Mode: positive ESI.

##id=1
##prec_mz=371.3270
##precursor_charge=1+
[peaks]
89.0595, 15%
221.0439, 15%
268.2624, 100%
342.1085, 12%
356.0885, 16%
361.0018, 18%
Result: Best ion formula, uncertain: C21H43N2O3+. RT = 8.6 min

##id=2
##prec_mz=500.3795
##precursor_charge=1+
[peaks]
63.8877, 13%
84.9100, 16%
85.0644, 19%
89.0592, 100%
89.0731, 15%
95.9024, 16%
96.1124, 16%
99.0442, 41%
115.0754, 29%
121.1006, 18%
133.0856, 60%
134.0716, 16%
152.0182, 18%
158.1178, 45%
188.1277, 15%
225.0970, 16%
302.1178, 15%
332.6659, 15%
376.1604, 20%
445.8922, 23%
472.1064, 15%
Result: Composition C24H54NO9+; not identified further. This scan alone may not settle the call. RT = 8.6 min

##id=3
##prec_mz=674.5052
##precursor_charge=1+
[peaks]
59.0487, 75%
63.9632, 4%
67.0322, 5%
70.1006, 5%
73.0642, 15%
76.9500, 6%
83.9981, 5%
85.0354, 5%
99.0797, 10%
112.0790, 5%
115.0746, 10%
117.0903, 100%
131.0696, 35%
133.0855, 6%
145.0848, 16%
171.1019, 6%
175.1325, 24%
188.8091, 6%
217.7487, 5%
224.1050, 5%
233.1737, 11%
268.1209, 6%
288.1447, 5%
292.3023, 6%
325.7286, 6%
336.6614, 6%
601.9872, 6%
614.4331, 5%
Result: [M+NH4]+ of C33H68O12; best candidate, uncertain: PPG (11), CC(O)COC(C)COC(C)COC(C)COC(C)COC(C)COC(C)COC(C)COC(C)COC(C)COC(C)CO. Likely class: Organooxygen compounds. This scan alone may not settle the call. RT = 8.7 min.
Ranked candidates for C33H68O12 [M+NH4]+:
  PPG (11), CC(O)COC(C)COC(C)COC(C)COC(C)COC(C)COC(C)COC(C)COC(C)COC(C)COC(C)CO: 66%
  other: 34%

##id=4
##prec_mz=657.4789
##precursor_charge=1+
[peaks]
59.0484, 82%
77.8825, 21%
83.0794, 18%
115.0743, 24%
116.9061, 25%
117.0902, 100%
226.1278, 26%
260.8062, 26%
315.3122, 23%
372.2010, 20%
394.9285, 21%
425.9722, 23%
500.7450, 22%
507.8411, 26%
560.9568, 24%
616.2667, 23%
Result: Best ion formula, uncertain: C33H69O12+. This scan alone may not settle the call. RT = 8.7 min

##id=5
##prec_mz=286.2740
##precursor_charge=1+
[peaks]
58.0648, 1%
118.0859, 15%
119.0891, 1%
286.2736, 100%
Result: Assigned ions: 118.0859 C5H12NO2+, 58.0648 C3H8N+. C17H36NO2+; most likely C17H36NO2 as [M]+. No structure assigned. RT = 8.7 min.
Ranked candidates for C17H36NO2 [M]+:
  (2-dodecoxy-2-oxoethyl)-trimethylazanium, CCCCCCCCCCCCOC(=O)C[N+](C)(C)C: 29%
  dodecyl-(2-methoxy-2-oxoethyl)-dimethylazanium, CCCCCCCCCCCC[N+](C)(C)CC(=O)OC: 5%
  other: 66%

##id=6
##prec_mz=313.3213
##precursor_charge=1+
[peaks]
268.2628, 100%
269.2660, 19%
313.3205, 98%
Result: Neutral losses: C2H7N to 268.2628. Tentatively N-[3-(dimethylamino)propyl]tetradecanamide, CCCCCCCCCCCCCC(=O)NCCCN(C)C or a related isomer (C19H40N2O, [M+H]+). RT = 8.8 min.
Ranked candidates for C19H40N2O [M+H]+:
  N-[3-(dimethylamino)propyl]tetradecanamide, CCCCCCCCCCCCCC(=O)NCCCN(C)C: 68%
  other: 32%

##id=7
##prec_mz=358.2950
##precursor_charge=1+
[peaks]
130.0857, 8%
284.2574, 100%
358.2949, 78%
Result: Best ion formula, uncertain: C20H40NO4+. This scan alone may not settle the call. RT = 8.8 min

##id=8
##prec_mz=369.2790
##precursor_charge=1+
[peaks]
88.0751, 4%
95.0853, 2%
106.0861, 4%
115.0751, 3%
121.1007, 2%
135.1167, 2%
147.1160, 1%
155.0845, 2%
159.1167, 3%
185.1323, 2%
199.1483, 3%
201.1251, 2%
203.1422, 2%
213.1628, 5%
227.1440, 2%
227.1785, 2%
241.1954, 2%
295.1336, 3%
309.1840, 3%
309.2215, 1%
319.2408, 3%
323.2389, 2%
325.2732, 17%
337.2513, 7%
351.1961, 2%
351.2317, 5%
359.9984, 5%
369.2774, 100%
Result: Neutral losses: CH4O to 337.2513. Composition C25H37O2+; not identified further. This scan alone may not settle the call. RT = 8.9 min

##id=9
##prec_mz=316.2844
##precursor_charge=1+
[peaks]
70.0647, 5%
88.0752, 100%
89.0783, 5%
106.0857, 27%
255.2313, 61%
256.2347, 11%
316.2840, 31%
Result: Main product ions: 255.2313 C16H31O2+, 106.0857 C4H12NO2+, 88.0752 C4H10NO+. C18H38NO3+; most likely C18H37NO3 as [M+H]+. No structure assigned. RT = 8.9 min.
Ranked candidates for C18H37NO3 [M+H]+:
  N,N-bis(2-hydroxyethyl)tetradecanamide, CCCCCCCCCCCCCC(=O)N(CCO)CCO: 30%
  other: 70%

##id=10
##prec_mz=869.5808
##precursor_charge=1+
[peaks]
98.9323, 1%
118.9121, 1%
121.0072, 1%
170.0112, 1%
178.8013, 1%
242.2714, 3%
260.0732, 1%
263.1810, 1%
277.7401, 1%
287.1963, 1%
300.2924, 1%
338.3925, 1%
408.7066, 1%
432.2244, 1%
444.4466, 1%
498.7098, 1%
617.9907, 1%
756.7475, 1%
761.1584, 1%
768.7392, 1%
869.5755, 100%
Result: Best ion formula, uncertain: C42H86NaO16+. This ion alone may not settle the call. RT = 8.9 min

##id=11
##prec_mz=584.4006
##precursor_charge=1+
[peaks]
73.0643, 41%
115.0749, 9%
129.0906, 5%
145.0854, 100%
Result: Formula candidates: C28H58NO11+ (score 0.76, explains 71%). Top candidate: [M+NH4]+ of C28H54O11. Under C28H58NO11+: fragments: 145.0854 C7H13O3+, 129.0906 C7H13O2+, 115.0749 C6H11O2+, 73.0643 C4H9O+. RT = 9.0 min

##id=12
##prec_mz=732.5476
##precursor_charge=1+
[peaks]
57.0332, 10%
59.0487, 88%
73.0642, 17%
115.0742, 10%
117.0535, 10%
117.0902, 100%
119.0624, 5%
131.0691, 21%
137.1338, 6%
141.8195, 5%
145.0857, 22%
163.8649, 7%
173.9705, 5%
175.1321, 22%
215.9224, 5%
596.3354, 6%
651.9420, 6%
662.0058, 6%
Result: Peaks explained: 117.0902 C6H13O2+, 59.0487 C3H7O+. Likely PPG (12), CC(O)COC(C)COC(C)COC(C)COC(C)COC(C)COC(C)COC(C)COC(C)COC(C)COC(C)COC(C)CO (C36H74O13, [M+NH4]+). Likely class: Organooxygen compounds. RT = 9.0 min.
Ranked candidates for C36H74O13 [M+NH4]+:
  PPG (12), CC(O)COC(C)COC(C)COC(C)COC(C)COC(C)COC(C)COC(C)COC(C)COC(C)COC(C)COC(C)CO: 90%
  other: 10%

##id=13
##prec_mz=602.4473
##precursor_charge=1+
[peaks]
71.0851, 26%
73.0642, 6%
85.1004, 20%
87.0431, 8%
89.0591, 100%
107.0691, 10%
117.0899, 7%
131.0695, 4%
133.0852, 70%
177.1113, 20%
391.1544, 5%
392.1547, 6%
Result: Fragment formulas: 177.1113 C8H17O4+, 133.0852 C6H13O3+, 107.0691 C4H11O3+, 89.0591 C4H9O2+, 85.1004 C6H13+, 71.0851 C5H11+. [M+NH4]+ of C29H60O11; best candidate, uncertain: CCCCCCCCCOCCOCCOCCOCCOCCOCCOCCOCCOCCOCCO. Likely class: Organooxygen compounds. RT = 9.1 min.
Ranked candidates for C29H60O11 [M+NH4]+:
  CCCCCCCCCOCCOCCOCCOCCOCCOCCOCCOCCOCCOCCO: 58%
  other: 42%

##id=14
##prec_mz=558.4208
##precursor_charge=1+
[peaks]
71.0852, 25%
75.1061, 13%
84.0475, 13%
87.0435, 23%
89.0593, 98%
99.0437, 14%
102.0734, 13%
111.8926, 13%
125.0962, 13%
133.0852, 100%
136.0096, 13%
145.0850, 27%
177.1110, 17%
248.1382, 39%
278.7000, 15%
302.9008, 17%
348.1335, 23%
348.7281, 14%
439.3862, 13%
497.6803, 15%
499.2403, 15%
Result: Fragments: 133.0852 C6H13O3+, 89.0593 C4H9O2+. Best ion formula, uncertain: C27H60NO10+. RT = 9.1 min

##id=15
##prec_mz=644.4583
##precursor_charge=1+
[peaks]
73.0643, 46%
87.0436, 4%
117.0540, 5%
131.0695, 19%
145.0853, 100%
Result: Fragments: 145.0853 C7H13O3+, 131.0695 C6H11O3+, 73.0643 C4H9O+. C31H66NO12+; most likely C31H62O12 as [M+NH4]+. No structure assigned. RT = 9.1 min

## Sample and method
Source given for the study: environmental samples
Acquired on: LTQ Orbitrap Elite
Preparation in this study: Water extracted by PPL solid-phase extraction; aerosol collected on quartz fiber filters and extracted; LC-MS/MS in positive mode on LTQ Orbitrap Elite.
Setting: river water (Tijuana River)
Material: seawater or river water
Method: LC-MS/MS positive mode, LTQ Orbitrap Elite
Extract: PPL solid-phase extraction
Latitude and longitude as deposited: 32.55 N, 117.08 W
Site: Tijuana River
Data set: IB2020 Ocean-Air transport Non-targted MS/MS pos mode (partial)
